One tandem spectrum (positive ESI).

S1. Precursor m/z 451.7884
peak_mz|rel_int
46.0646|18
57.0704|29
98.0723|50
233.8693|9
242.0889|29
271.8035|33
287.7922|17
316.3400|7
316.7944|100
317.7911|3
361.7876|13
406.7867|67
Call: By mass alone: 57.0704 C4H9+, 46.0646 C2H8N+. No formula scored well. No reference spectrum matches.

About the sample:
Organism or sample type: Homo sapiens
MS platform: 6545 Q-TOF LC/MS
Project: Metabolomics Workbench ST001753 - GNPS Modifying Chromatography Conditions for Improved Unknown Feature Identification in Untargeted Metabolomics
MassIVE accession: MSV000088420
